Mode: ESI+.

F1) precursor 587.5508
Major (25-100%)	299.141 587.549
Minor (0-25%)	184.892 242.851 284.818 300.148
Ion formula probably C36H72N2NaO2+. Another ion of the same compound would help confirm this. RT = 577 s

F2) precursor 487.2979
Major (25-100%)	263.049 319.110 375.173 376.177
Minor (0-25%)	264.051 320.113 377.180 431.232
[M+H]+ of C29H43O4P; best candidate, uncertain: CC(C)(C)c1cc2c(c(C(C)(C)C)c1)OP(=O)(O)Oc1c(cc(C(C)(C)C)cc1C(C)(C)C)C2. Estimated probability 0.53. RT = 497 s.
Candidates for C29H43O4P [M+H]+, with the chance of each: CC(C)(C)c1cc2c(c(C(C)(C)C)c1)OP(=O)(O)Oc1c(cc(C(C)(C)C)cc1C(C)(C)C)C2 0.53 | CC(C)(C)c1ccc2c(C(C)(C)C)c1Cc1c(C(C)(C)C)ccc(c1C(C)(C)C)OP(=O)(O)O2 0.04 | COP1(=O)Oc2c(cc(C(C)(C)C)cc2C(C)(C)C)-c2cc(C(C)(C)C)cc(C(C)(C)C)c2O1 0.04 | CC(C)(C)c1cc2c(c(C(C)(C)C)c1)Cc1c(cc(C(C)(C)C)cc1C(C)(C)C)OP(=O)(O)O2 0.04 | not listed 0.35
Peaks: 431.232 = C25H36O4P+ | 375.173 = C21H28O4P+ | 319.110 = C17H20O4P+

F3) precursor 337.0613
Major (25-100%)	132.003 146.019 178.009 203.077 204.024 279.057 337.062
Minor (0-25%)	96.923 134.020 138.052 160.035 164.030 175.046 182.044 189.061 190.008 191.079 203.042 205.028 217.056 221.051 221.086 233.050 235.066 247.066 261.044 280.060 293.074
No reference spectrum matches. Tentative formulas, best first: C13H13N4O5S+, score 0.11. RT = 15 s

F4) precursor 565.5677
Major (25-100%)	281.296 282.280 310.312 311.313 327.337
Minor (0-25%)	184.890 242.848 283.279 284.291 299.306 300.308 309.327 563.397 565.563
Tentatively N-[2-(hexadecanoylamino)ethyl]octadecanamide, CCCCCCCCCCCCCCCCCC(=O)NCCNC(=O)CCCCCCCCCCCCCCC or a related isomer (C36H72N2O2, [M+H]+). Class: Fatty Acyls. Estimated probability 0.52. RT = 556 s.
Candidates for C36H72N2O2 [M+H]+, with the chance of each: N-[2-(hexadecanoylamino)ethyl]octadecanamide, CCCCCCCCCCCCCCCCCC(=O)NCCNC(=O)CCCCCCCCCCCCCCC 0.43 | not listed 0.57
Peaks: 565.563 = C36H73N2O2+ precursor | 327.337 = C20H43N2O+ | 310.312 = C20H40NO+ | 309.327 = C20H41N2+ | 299.306 = C18H39N2O+ | 282.280 = C18H36NO+ | 281.296 = C18H37N2+

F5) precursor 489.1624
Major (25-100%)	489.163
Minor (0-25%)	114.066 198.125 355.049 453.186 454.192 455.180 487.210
Ion formula probably C24H31ClNaO7+. This scan alone may not settle the call. RT = 267 s

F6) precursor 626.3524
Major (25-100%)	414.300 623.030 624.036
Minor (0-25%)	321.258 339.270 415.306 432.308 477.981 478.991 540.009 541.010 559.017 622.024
Likely formula C32H51NO11 ([M+H]+, ion C32H52NO11+). Much of the strong signal is not assigned to this ion. RT = 324 s

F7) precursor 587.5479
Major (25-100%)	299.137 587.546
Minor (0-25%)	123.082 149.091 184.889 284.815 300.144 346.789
Ion formula C36H72N2NaO2+; adduct and structure open. Another ion of the same compound would help confirm this. RT = 577 s

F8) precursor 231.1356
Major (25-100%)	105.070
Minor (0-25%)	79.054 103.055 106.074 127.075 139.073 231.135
Likely formula C11H14N6 ([M+H]+, ion C11H15N6+). Class: Benzene and substituted derivatives. Estimated probability 0.79. RT = 211 s.
Candidates for C11H14N6 [M+H]+, with the chance of each: 2-N-[(2-methylphenyl)methyl]-1,3,5-triazine-2,4,6-triamine, Cc1ccccc1CNc1nc(N)nc(N)n1 0.50 | 2-N-[(4-methylphenyl)methyl]-1,3,5-triazine-2,4,6-triamine, Cc1ccc(CNc2nc(N)nc(N)n2)cc1 0.04 | not listed 0.46
Peaks: 231.135 = C11H15N6+ precursor | 79.054 = C6H7+

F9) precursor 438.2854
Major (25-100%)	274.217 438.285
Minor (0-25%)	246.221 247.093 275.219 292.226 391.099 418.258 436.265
Ion formula probably C24H40NO6+. Estimated probability 0.57. RT = 283 s.
Peaks: 438.285 = C24H40NO6+ precursor | 292.226 = C18H30NO2+ | 274.217 = C18H28NO+ | 246.221 = C17H28N+

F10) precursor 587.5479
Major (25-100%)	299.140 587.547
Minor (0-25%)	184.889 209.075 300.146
Ion formula probably C36H72N2NaO2+. Another ion of the same compound would help confirm this. RT = 575 s

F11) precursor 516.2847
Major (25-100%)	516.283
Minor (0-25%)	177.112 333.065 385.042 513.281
Ion formula probably C22H46NO10S+. This scan alone may not settle the call. RT = 268 s

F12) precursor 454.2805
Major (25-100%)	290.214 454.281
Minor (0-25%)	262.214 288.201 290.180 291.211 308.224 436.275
Likely formula C24H39NO7 ([M+H]+, ion C24H40NO7+). Estimated probability 0.86. RT = 270 s.
Peaks: 454.281 = C24H40NO7+ precursor | 308.224 = C18H30NO3+ | 291.211 = C22H27+ | 290.214 = C18H28NO2+

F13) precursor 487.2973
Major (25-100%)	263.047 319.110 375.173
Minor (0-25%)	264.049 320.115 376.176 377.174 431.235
[M+H]+ of C29H43O4P; best candidate, uncertain: CC(C)(C)c1cc2c(c(C(C)(C)C)c1)OP(=O)(O)Oc1c(cc(C(C)(C)C)cc1C(C)(C)C)C2. Estimated probability 0.53. RT = 496 s.
Candidates for C29H43O4P [M+H]+, with the chance of each: CC(C)(C)c1cc2c(c(C(C)(C)C)c1)OP(=O)(O)Oc1c(cc(C(C)(C)C)cc1C(C)(C)C)C2 0.53 | CC(C)(C)c1ccc2c(C(C)(C)C)c1Cc1c(C(C)(C)C)ccc(c1C(C)(C)C)OP(=O)(O)O2 0.04 | COP1(=O)Oc2c(cc(C(C)(C)C)cc2C(C)(C)C)-c2cc(C(C)(C)C)cc(C(C)(C)C)c2O1 0.04 | CC(C)(C)c1cc2c(c(C(C)(C)C)c1)Cc1c(cc(C(C)(C)C)cc1C(C)(C)C)OP(=O)(O)O2 0.04 | not listed 0.35
Peaks: 431.235 = C25H36O4P+ | 375.173 = C21H28O4P+ | 319.110 = C17H20O4P+ | 263.047 = C13H12O4P+

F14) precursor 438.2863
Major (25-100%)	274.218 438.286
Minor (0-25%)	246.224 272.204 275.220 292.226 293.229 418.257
Ion formula probably C24H40NO6+. Estimated probability 0.57. RT = 285 s.
Peaks: 438.286 = C24H40NO6+ precursor | 292.226 = C18H30NO2+ | 274.218 = C18H28NO+

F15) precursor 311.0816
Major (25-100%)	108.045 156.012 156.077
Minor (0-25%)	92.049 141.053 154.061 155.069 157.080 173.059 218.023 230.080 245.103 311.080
[M+H]+ of C12H14N4O4S, probably Sulfadimethoxine, COc1cc(NS(=O)(=O)c2ccc(N)cc2)nc(OC)n1. Estimated probability 0.79. RT = 265 s.
Candidates for C12H14N4O4S [M+H]+, with the chance of each: Sulfadimethoxine, COc1cc(NS(=O)(=O)c2ccc(N)cc2)nc(OC)n1 0.79 | sulphamoprine, COc1cc(OC)nc(NS(=O)(=O)c2ccc(N)cc2)n1 0.09 | Sulfadoxine, COc1ncnc(NS(=O)(=O)c2ccc(N)cc2)c1OC 0.05 | not listed 0.07
Peaks: 311.080 = C12H15N4O4S+ precursor | 245.103 = C12H13N4O2+ | 218.023 = C6H8N3O4S+ from *S(=O)(=O)Nc1cc(OC)nc(OC)n1 | 156.077 = C6H10N3O2+ from *Nc1cc(OC)nc(OC)n1 | 156.012 = C6H6NO2S+ from *S(=O)(=O)c1ccc(N)cc1 | 154.061 = C6H8N3O2+ from *Nc1cc(OC)nc(OC)n1 | 108.045 = C6H6NO+ | 92.049 = C6H6N+ from *c1ccc(N)cc1

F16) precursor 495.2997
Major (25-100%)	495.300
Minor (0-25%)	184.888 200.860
Ion formula probably C33H39N2O2+. This scan alone may not settle the call. RT = 590 s

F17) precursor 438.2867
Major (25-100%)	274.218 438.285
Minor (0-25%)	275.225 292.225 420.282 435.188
Ion formula probably C24H40NO6+. Estimated probability 0.57. RT = 280 s.
Peaks: 438.285 = C24H40NO6+ precursor | 274.218 = C18H28NO+

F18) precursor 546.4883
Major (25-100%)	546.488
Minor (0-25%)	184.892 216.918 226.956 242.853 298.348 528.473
Ion formula probably C35H64NO3+. This scan alone may not settle the call. RT = 570 s

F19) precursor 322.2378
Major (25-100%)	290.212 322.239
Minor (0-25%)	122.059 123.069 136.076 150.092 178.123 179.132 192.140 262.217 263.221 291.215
Tentatively methyl 12-(5-hydroxy-6-methyl-2-pyridinyl)dodecanoate, COC(=O)CCCCCCCCCCCc1ccc(O)c(C)n1 or a related isomer (C19H31NO3, [M+H]+). Estimated probability 0.50. RT = 320 s.
Candidates for C19H31NO3 [M+H]+, with the chance of each: methyl 12-(5-hydroxy-6-methyl-2-pyridinyl)dodecanoate, COC(=O)CCCCCCCCCCCc1ccc(O)c(C)n1 0.27 | not listed 0.73
Peaks: 322.239 = C19H32NO3+ precursor | 290.212 = C18H28NO2+ | 262.217 = C17H28NO+ | 179.132 = C11H17NO+• | 178.123 = C11H16NO+ | 136.076 = C8H10NO+ | 122.059 = C7H8NO+

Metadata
Organism or sample type: Homo sapiens
Mass spectrometer: maXis
Preparation in this study: Plasma extracts analysed by reversed-phase C18 LC-MS/MS on a maXis QTOF in positive mode.
Sample: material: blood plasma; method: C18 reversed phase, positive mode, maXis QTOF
Study: ONR - Human-Plasma - QTOF
